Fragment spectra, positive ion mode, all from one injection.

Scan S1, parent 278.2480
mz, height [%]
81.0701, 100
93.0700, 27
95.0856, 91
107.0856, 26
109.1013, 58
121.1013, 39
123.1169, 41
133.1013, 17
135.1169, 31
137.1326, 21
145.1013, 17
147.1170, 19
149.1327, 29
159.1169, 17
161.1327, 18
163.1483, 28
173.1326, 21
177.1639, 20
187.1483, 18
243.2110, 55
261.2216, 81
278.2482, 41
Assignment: Likely the lipid FA 18:3 amide (C18H31NO, [M+H]+). RT = 11.0 min.
Fragment ions: 81.0701 = C6H9+ (loss of C12H23NO) | 93.0700 = C7H9+ (loss of C11H23NO) | 95.0856 = C7H11+ (loss of C11H21NO) | 107.0856 = C8H11+ (loss of C10H21NO) | 109.1013 = C8H13+ (loss of C10H19NO) | 121.1013 = C9H13+ (loss of C9H19NO) | 123.1169 = C9H15+ (loss of C9H17NO) | 133.1013 = C10H13+ (loss of C8H19NO) | 135.1169 = C10H15+ (loss of C8H17NO) | 137.1326 = C10H17+ (loss of C8H15NO) | 145.1013 = C11H13+ (loss of C7H19NO) | 147.1170 = C11H15+ (loss of C7H17NO) | 149.1327 = C11H17+ (loss of C7H15NO) | 161.1327 = C12H17+ (loss of C6H15NO) | 163.1483 = C12H19+ (loss of C6H13NO) | 177.1639 = C13H21+ (loss of C5H11NO) | 243.2110 = C18H27+ (loss of H2O + NH3) | 261.2216 = C18H29O+ (loss of NH3) | 278.2482 = precursor

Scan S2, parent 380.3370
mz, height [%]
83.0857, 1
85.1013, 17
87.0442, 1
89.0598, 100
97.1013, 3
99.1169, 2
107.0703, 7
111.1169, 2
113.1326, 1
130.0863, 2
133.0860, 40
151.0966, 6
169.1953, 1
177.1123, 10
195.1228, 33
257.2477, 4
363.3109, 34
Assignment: [M+NH4]+ of C20H42O5; probably 3,6,9,12-Tetraoxatetracosan-1-ol, CCCCCCCCCCCCOCCOCCOCCOCCO or a near isomer. Likely class: Organooxygen compounds. RT = 10.9 min.
Fragment ions: 85.1013 = C6H13+ | 107.0703 = C4H11O3+ | 151.0966 = C6H15O4+ | 195.1228 = C8H19O5+ (loss of C12H27N) | 363.3109 = C20H43O5+ (loss of NH3)
Chance of each structure for C20H42O5 [M+NH4]+: 3,6,9,12-Tetraoxatetracosan-1-ol, CCCCCCCCCCCCOCCOCCOCCOCCO 83% | 2-[2-[2-[2-(3-methylundecoxy)ethoxy]ethoxy]ethoxy]ethanol, CCCCCCCCC(C)CCOCCOCCOCCOCCO 6% | other 11%

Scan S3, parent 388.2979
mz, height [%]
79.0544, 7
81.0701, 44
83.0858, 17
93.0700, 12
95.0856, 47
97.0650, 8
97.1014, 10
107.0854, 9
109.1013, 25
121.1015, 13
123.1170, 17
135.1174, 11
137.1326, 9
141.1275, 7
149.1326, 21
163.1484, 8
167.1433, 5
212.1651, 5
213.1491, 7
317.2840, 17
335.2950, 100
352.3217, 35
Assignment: Losses from the precursor: HCl to 352.3217. Low-mass fragments fit 167.1433 C11H19O+, 163.1484 C12H19+, 149.1326 C11H17+, 141.1275 C9H17O+, 137.1326 C10H17+, 123.1170 C9H15+, 121.1015 C9H13+, 109.1013 C8H13+, 107.0854 C8H11+, 97.1014 C7H13+, 97.0650 C6H9O+, 95.0856 C7H11+, 93.0700 C7H9+, 83.0858 C6H11+, 81.0701 C6H9+, 79.0544 C6H7+. Formula candidates: C21H43NO3P+ (score 0.09, explains 93%). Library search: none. RT = 11.1 min

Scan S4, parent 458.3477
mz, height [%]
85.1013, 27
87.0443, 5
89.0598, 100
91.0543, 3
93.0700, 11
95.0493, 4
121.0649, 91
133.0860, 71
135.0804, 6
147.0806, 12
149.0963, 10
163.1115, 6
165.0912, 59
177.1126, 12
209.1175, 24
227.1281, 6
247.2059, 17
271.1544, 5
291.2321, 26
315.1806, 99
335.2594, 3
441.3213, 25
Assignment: Tentatively CCCCCCCCCc1ccc(OCCOCCOCCOCCOCCO)cc1 or a related isomer (C25H44O6, [M+NH4]+). RT = 10.8 min.
Fragment ions: 85.1013 = C6H13+ | 87.0443 = C4H7O2+ | 93.0700 = C7H9+ | 121.0649 = C8H9O+ | 135.0804 = C9H11O+ | 147.0806 = C10H11O+ | 149.0963 = C10H13O+ | 163.1115 = C11H15O+ | 165.0912 = C10H13O2+ | 209.1175 = C12H17O3+ | 227.1281 = C12H19O4+ | 247.2059 = C17H27O+ | 271.1544 = C14H23O5+ (loss of C11H25NO) | 315.1806 = C16H27O6+ (loss of C9H21N) | 441.3213 = C25H45O6+ (loss of NH3)
Chance of each structure for C25H44O6 [M+NH4]+: CCCCCCC(C)(C)c1ccc(OCCOCCOCCOCCOCCO)cc1 28% | CCCCCCCCCc1ccc(OCCOCCOCCOCCOCCO)cc1 14% | other 58%

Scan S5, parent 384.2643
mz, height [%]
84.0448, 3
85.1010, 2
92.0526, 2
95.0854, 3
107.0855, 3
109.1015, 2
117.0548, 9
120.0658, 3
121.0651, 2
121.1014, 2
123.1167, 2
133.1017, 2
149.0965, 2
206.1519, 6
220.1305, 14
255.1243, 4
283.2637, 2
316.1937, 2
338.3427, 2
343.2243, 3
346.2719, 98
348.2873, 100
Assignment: Losses from the precursor: HCl to 348.2873. Low-mass fragments fit 117.0548 C5H9O3+. Formula: undetermined. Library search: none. RT = 10.8 min

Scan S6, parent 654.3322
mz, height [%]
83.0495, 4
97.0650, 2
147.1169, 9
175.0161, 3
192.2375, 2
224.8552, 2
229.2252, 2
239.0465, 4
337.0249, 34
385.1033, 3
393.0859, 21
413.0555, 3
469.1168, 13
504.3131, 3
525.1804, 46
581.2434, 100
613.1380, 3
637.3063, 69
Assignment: Tentatively CC(C)(C)c1ccc(OP2(=O)OCC3(CO2)COP(=O)(Oc2ccc(C(C)(C)C)cc2C(C)(C)C)OC3)c(C(C)(C)C)c1 (C33H50O8P2, [M+NH4]+). RT = 11.1 min.
Fragment ions: 83.0495 = C5H7O+ | 147.1169 = C11H15+ | 239.0465 = C11H12O4P+ | 337.0249 = C11H15O8P2+ | 393.0859 = C15H23O8P2+ | 469.1168 = C21H27O8P2+ (loss of C12H27N) | 525.1804 = C25H35O8P2+ (loss of C8H19N) | 581.2434 = C29H43O8P2+ (loss of C4H11N) | 637.3063 = C33H51O8P2+ (loss of NH3)
Chance of each structure for C33H50O8P2 [M+NH4]+: CC(C)(C)c1ccc(OP2(=O)OCC3(CO2)COP(=O)(Oc2ccc(C(C)(C)C)cc2C(C)(C)C)OC3)c(C(C)(C)C)c1 66% | other 34%

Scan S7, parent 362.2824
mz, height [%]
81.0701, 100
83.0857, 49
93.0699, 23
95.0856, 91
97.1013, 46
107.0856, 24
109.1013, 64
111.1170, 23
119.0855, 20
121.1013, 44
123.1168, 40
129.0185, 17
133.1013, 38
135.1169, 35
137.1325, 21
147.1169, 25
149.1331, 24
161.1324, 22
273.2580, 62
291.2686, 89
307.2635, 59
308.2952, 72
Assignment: Low-mass fragments fit 161.1324 C12H17+, 149.1331 C11H17+, 147.1169 C11H15+, 137.1325 C10H17+, 135.1169 C10H15+, 133.1013 C10H13+, 129.0185 C5H5O4+, 123.1168 C9H15+, 121.1013 C9H13+, 119.0855 C9H11+, 111.1170 C8H15+, 109.1013 C8H13+, 107.0856 C8H11+, 97.1013 C7H13+, 95.0856 C7H11+, 93.0699 C7H9+, 83.0857 C6H11+, 81.0701 C6H9+. Formula: undetermined. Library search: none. RT = 10.8 min

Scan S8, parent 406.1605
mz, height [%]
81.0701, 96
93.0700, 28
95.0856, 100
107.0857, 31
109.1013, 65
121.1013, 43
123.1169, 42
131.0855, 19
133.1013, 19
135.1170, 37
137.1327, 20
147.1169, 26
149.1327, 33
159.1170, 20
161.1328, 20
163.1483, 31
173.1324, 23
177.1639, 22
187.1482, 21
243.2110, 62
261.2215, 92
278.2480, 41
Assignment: Low-mass fragments fit 173.1324 C13H17+, 163.1483 C12H19+, 161.1328 C12H17+, 159.1170 C12H15+, 149.1327 C11H17+, 147.1169 C11H15+, 137.1327 C10H17+, 135.1170 C10H15+, 133.1013 C10H13+, 131.0855 C10H11+, 123.1169 C9H15+, 121.1013 C9H13+, 109.1013 C8H13+, 107.0857 C8H11+, 95.0856 C7H11+, 93.0700 C7H9+, 81.0701 C6H9+. Formula candidates: C22H29ClNO2S+ (score 0.30, explains 95%). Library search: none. RT = 11.0 min

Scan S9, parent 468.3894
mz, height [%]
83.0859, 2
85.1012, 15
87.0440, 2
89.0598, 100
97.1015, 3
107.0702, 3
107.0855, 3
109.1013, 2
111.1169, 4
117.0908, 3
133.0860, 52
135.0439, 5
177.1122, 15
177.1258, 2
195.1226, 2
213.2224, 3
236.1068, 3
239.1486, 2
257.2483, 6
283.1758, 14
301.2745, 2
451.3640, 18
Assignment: C24H54NO7+; most likely C24H50O7 as [M+NH4]+. No structure assigned. RT = 10.9 min.
Fragment ions: 85.1012 = C6H13+ | 135.0439 = C8H7O2+ | 257.2483 = C16H33O2+ | 283.1758 = C12H27O7+ (loss of C12H27N) | 451.3640 = C24H51O7+ (loss of NH3)
Chance of each structure for C24H50O7 [M+NH4]+: Hexaethylene glycol monododecyl ether, CCCCCCCCCCCCOCCOCCOCCOCCOCCOCCO 38% | CCCCCCCCCCC(C)OCCOCCOCCOCCOCCOCCO (in silico) 5% | other 57%

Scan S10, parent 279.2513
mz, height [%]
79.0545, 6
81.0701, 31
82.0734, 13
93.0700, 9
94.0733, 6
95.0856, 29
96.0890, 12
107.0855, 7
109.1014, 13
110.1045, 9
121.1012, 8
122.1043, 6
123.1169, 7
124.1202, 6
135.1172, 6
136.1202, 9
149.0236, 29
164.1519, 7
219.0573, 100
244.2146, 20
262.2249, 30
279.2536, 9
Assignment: Composition C18H32NO+; not identified further. What was isolated is the M+1 isotope of that ion. RT = 11.1 min

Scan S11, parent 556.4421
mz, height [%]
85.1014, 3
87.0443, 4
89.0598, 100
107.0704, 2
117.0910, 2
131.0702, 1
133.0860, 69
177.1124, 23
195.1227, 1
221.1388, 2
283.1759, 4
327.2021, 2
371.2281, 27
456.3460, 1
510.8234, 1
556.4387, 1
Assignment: [M+NH4]+ of C28H58O9; probably Octaethylene glycol monododecyl ether, CCCCCCCCCCCCOCCOCCOCCOCCOCCOCCOCCOCCO or a near isomer. RT = 10.8 min.
Fragment ions: 87.0443 = C4H7O2+ | 89.0598 = C4H9O2+ | 133.0860 = C6H13O3+ | 177.1124 = C8H17O4+ | 283.1759 = C12H27O7+ | 371.2281 = C16H35O9+ (loss of C12H27N) | 556.4387 = precursor
Chance of each structure for C28H58O9 [M+NH4]+: Octaethylene glycol monododecyl ether, CCCCCCCCCCCCOCCOCCOCCOCCOCCOCCOCCOCCO 75% | other 25%

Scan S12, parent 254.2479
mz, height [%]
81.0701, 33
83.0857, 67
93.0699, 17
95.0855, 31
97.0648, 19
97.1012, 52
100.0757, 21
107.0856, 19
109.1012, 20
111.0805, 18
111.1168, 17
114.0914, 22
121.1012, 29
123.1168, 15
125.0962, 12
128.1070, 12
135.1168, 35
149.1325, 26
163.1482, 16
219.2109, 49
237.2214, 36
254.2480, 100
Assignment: C16H32NO+; most likely C16H31NO as [M+H]+. No structure assigned. Likely class: Fatty Acyls. RT = 10.8 min.
Fragment ions: 81.0701 = C6H9+ (loss of C10H23NO) | 83.0857 = C6H11+ (loss of C10H21NO) | 93.0699 = C7H9+ (loss of C9H23NO) | 95.0855 = C7H11+ (loss of C9H21NO) | 97.0648 = C6H9O+ (loss of C10H23N) | 97.1012 = C7H13+ (loss of C9H19NO) | 100.0757 = C5H10NO+ (loss of C11H22) | 107.0856 = C8H11+ (loss of C8H21NO) | 109.1012 = C8H13+ (loss of C8H19NO) | 111.0805 = C7H11O+ (loss of C9H21N) | 111.1168 = C8H15+ (loss of C8H17NO) | 114.0914 = C6H12NO+ (loss of C10H20) | 121.1012 = C9H13+ (loss of C7H19NO) | 123.1168 = C9H15+ (loss of C7H17NO) | 125.0962 = C8H13O+ (loss of C8H19N) | 128.1070 = C7H14NO+ (loss of C9H18) | 135.1168 = C10H15+ (loss of C6H17NO) | 219.2109 = C16H27+ (loss of H2O + NH3) | 237.2214 = C16H29O+ (loss of NH3) | 254.2480 = precursor

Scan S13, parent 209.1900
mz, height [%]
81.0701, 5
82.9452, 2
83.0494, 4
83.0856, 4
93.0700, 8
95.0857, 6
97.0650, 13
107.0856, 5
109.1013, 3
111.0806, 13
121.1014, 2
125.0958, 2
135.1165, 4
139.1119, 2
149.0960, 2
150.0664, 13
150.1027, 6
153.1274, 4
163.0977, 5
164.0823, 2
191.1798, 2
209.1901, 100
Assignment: C14H25O+; most likely C14H24O as [M+H]+. No structure assigned. RT = 10.8 min.
Fragment ions: 81.0701 = C6H9+ (loss of C8H16O) | 83.0494 = C5H7O+ (loss of C9H18) | 83.0856 = C6H11+ (loss of C8H14O) | 93.0700 = C7H9+ (loss of C7H16O) | 95.0857 = C7H11+ (loss of C7H14O) | 97.0650 = C6H9O+ (loss of C8H16) | 107.0856 = C8H11+ (loss of C6H14O) | 109.1013 = C8H13+ (loss of C6H12O) | 111.0806 = C7H11O+ (loss of C7H14) | 121.1014 = C9H13+ (loss of C5H12O) | 125.0958 = C8H13O+ (loss of C6H12) | 135.1165 = C10H15+ (loss of C4H10O) | 139.1119 = C9H15O+ (loss of C5H10) | 153.1274 = C10H17O+ (loss of C4H8) | 191.1798 = C14H23+ (loss of H2O) | 209.1901 = precursor

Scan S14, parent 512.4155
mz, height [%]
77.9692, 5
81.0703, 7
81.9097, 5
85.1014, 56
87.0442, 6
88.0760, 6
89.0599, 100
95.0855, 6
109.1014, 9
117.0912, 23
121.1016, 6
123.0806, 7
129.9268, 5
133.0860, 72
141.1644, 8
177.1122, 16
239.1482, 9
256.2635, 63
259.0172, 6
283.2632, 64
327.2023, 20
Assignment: Tentative composition C26H58NO8+. This scan alone may not settle the call. RT = 10.9 min.
Fragment ions: 81.0703 = C6H9+ | 85.1014 = C6H13+ | 87.0442 = C4H7O2+ | 89.0599 = C4H9O2+ | 95.0855 = C7H11+ | 109.1014 = C8H13+ | 117.0912 = C6H13O2+ | 121.1016 = C9H13+ | 123.0806 = C8H11O+ | 133.0860 = C6H13O3+ | 141.1644 = C10H21+ | 177.1122 = C8H17O4+ | 239.1482 = C10H23O6+ | 256.2635 = C16H34NO+ | 327.2023 = C14H31O8+ (loss of C12H27N)

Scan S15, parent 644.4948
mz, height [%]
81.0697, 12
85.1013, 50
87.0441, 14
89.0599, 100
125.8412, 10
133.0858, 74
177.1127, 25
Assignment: Tentatively CCCCCCCCCCCCOCCOCCOCCOCCOCCOCCOCCOCCOCCOCCO or a related isomer (C32H66O11, [M+NH4]+). RT = 10.8 min.
Fragment ions: 81.0697 = C6H9+ | 85.1013 = C6H13+ | 87.0441 = C4H7O2+ | 89.0599 = C4H9O2+ | 133.0858 = C6H13O3+ | 177.1127 = C8H17O4+
Chance of each structure for C32H66O11 [M+NH4]+: CCCCCCCCCCCCOCCOCCOCCOCCOCCOCCOCCOCCOCCOCCO 64% | CC(C)CC(C)CC(CC(C)C)OCCOCCOCCOCCOCCOCCOCCOCCOCCOCCO 3% | other 33%

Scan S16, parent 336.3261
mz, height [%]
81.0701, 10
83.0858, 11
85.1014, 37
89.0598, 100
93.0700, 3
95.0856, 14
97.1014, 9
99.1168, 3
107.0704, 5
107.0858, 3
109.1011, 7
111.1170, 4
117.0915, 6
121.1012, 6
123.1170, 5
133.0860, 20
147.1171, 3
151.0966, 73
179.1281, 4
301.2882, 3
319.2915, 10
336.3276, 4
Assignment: Tentative composition C22H42NO+. This scan alone may not settle the call. Much of the strong signal is not assigned to this ion. RT = 10.9 min

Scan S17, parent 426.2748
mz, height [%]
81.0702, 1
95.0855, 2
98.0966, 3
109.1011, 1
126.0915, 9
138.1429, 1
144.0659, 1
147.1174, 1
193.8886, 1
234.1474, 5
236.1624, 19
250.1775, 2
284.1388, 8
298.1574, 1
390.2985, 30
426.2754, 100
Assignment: Losses from the precursor: HCl to 390.2985. Low-mass fragments fit 126.0915 C7H12NO+, 98.0966 C6H12N+, 95.0855 C7H11+. Formula: undetermined. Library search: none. RT = 10.8 min

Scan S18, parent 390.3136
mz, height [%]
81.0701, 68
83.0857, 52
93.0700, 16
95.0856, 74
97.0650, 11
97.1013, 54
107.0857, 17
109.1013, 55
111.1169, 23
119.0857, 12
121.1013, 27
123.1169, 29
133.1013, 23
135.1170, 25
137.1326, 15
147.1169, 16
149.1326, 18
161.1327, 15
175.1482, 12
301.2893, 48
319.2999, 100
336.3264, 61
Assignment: Low-mass fragments fit 161.1327 C12H17+, 149.1326 C11H17+, 147.1169 C11H15+, 137.1326 C10H17+, 135.1170 C10H15+, 133.1013 C10H13+, 123.1169 C9H15+, 121.1013 C9H13+, 119.0857 C9H11+, 111.1169 C8H15+, 109.1013 C8H13+, 107.0857 C8H11+, 97.1013 C7H13+, 97.0650 C6H9O+, 95.0856 C7H11+, 93.0700 C7H9+, 83.0857 C6H11+, 81.0701 C6H9+. Formula: undetermined. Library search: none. RT = 11.1 min

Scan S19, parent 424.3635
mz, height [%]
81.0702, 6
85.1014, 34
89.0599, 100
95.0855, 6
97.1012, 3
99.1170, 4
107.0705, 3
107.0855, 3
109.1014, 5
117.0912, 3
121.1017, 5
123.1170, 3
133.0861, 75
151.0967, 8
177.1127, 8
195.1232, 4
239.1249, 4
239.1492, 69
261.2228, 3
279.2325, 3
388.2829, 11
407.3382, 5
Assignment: [M+NH4]+ of C22H46O6; probably Laureth-5, CCCCCCCCCCCCOCCOCCOCCOCCOCCO or a near isomer. RT = 10.9 min.
Fragment ions: 81.0702 = C6H9+ | 85.1014 = C6H13+ | 95.0855 = C7H11+ | 99.1170 = C7H15+ | 109.1014 = C8H13+ | 121.1017 = C9H13+ | 151.0967 = C6H15O4+ | 239.1492 = C10H23O6+ (loss of C12H27N) | 407.3382 = C22H47O6+ (loss of NH3)
Chance of each structure for C22H46O6 [M+NH4]+: Laureth-5, CCCCCCCCCCCCOCCOCCOCCOCCOCCO 79% | other 21%

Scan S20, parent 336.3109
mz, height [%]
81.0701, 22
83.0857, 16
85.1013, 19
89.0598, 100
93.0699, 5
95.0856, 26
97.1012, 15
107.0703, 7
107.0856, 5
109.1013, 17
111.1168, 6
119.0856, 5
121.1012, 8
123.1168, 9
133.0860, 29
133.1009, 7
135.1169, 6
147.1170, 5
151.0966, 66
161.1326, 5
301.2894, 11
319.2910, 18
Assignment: [M+NH4]+ of C18H38O4; probably Triethylene Glycol Monododecyl Ether, CCCCCCCCCCCCOCCOCCOCCO or a near isomer. RT = 10.9 min.
Fragment ions: 81.0701 = C6H9+ | 83.0857 = C6H11+ | 85.1013 = C6H13+ | 93.0699 = C7H9+ | 95.0856 = C7H11+ | 97.1012 = C7H13+ | 107.0703 = C4H11O3+ | 107.0856 = C8H11+ | 109.1013 = C8H13+ | 111.1168 = C8H15+ | 119.0856 = C9H11+ | 121.1012 = C9H13+ | 123.1168 = C9H15+ | 133.1009 = C10H13+ | 135.1169 = C10H15+ | 147.1170 = C11H15+ (loss of C7H27NO4) | 151.0966 = C6H15O4+ (loss of C12H27N) | 161.1326 = C12H17+ (loss of C6H25NO4)
Chance of each structure for C18H38O4 [M+NH4]+: Triethylene Glycol Monododecyl Ether, CCCCCCCCCCCCOCCOCCOCCO 78% | 2-[2-[2-(3-methylundecoxy)ethoxy]ethoxy]ethanol, CCCCCCCCC(C)CCOCCOCCOCCO 3% | other 19%

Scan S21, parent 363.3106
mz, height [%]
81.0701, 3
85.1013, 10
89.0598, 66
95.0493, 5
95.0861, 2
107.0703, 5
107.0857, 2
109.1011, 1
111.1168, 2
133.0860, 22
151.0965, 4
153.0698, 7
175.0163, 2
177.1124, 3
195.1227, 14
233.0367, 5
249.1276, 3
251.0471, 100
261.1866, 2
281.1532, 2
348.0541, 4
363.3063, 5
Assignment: Composition C20H43O5+; not identified further. RT = 10.9 min.
Fragment ions: 85.1013 = C6H13+ | 95.0493 = C6H7O+ | 107.0703 = C4H11O3+ | 151.0965 = C6H15O4+ | 195.1227 = C8H19O5+ (loss of C12H24)

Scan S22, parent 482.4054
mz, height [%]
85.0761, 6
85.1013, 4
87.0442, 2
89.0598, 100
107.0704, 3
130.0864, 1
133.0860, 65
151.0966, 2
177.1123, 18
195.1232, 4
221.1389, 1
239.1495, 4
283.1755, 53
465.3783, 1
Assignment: C25H56NO7+; most likely C25H52O7 as [M+NH4]+. No structure assigned. RT = 11.0 min.
Fragment ions: 195.1232 = C8H19O5+ | 239.1495 = C10H23O6+ | 283.1755 = C12H27O7+ (loss of C13H29N)
Chance of each structure for C25H52O7 [M+NH4]+: CCCCCCCCCCCCCOCCOCCOCCOCCOCCOCCO 27% | CCCCCCCCCCCC(C)OCCOCCOCCOCCOCCOCCO (in silico) 8% | other 65%

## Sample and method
Source given for the study: environmental samples
Instrument: Q Exactive
This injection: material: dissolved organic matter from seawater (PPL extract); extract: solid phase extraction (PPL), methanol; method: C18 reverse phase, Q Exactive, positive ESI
Title: Lab ETNP 2017 and 2018
Accession: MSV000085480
